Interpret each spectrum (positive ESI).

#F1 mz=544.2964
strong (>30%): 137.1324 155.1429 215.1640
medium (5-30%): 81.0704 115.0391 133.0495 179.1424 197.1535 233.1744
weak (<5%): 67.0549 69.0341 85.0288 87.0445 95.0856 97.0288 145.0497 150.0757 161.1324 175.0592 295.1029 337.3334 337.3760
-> Likely formula C23H42O13 ([M+NH4]+, ion C23H46NO13+). Confidence 0.89. Retention 4.5 min.
Peak assignments: 81.0704 = C6H9+; 95.0856 = C7H11+; 115.0391 = C5H7O3+; 133.0495 = C5H9O4+; 137.1324 = C10H17+; 155.1429 = C10H19O+; 179.1424 = C12H19O+; 197.1535 = C12H21O2+; 215.1640 = C12H23O3+; 233.1744 = C12H25O4+

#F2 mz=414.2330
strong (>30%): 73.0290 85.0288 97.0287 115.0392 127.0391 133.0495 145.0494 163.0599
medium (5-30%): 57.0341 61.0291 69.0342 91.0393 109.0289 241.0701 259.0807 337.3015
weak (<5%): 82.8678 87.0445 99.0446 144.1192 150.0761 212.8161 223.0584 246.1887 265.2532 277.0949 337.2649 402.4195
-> Tentatively hexyl 6-O-pentopyranosylhexopyranoside, CCCCCCOC1OC(COC2OCC(O)C(O)C2O)C(O)C(O)C1O or a related isomer (C17H32O10, [M+NH4]+). Confidence 0.53. Retention 4.5 min.
Peak assignments: 57.0341 = C3H5O+; 61.0291 = C2H5O2+; 69.0342 = C4H5O+; 73.0290 = C3H5O2+; 85.0288 = C4H5O2+; 91.0393 = C3H7O3+; 97.0287 = C5H5O2+; 109.0289 = C6H5O2+; 115.0392 = C5H7O3+; 127.0391 = C6H7O3+; 133.0495 = C5H9O4+; 145.0494 = C6H9O4+; 150.0761 = C5H12NO4+; 163.0599 = C6H11O5+
Chance of each structure for C17H32O10 [M+NH4]+: 0.42 hexyl 6-O-pentopyranosylhexopyranoside, CCCCCCOC1OC(COC2OCC(O)C(O)C2O)C(O)C(O)C1O; 0.09 1-Hexanol arabinosylglucoside, CCCCCCOC1OC(COC2OC(CO)C(O)C2O)C(O)C(O)C1O; 0.49 something else

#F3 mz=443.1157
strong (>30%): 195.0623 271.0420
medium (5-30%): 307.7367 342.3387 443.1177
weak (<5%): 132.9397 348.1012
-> Tentative formulas, best first: C17H24NaO12+, score 0.45. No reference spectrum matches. Retention 4.8 min.

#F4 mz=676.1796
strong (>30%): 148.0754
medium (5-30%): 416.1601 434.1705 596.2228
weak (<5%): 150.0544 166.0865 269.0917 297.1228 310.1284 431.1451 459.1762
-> Losses from the precursor: SO3 to 596.2228. By mass alone: 148.0754 C9H10NO+. Formula: undetermined. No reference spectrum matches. Retention 5.2 min.

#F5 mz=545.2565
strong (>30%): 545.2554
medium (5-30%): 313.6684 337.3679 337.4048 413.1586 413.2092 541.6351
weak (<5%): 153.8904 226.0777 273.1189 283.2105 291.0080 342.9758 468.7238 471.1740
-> Ion formula C24H42NaO12+; adduct and structure open. Another ion of the same compound would help confirm this. Retention 5.3 min.

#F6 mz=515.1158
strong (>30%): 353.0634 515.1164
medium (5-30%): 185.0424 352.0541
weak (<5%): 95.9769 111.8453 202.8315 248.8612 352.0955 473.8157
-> Tentatively Flavoyadorinin A, COc1cc(O)c2c(=O)c(OC3OC(CO)C(O)C(O)C3O)c(-c3ccc(O)c(OC)c3)oc2c1 or a related isomer (C23H24O12, [M+Na]+). Class: Flavonoids. Confidence 0.51. Retention 5.7 min.
Peak assignments: 185.0424 = C6H10NaO5+; 353.0634 = C17H14NaO7+; 515.1164 = C23H24NaO12+ precursor

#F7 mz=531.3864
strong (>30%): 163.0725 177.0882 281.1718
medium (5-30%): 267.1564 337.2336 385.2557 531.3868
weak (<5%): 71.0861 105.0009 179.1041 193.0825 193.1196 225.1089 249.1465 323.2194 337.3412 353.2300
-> Formula: undetermined. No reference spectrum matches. Retention 8.3 min.

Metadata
Organism or sample type: Euphorbia milii var. splendens
MS platform: Orbitrap Fusion
Run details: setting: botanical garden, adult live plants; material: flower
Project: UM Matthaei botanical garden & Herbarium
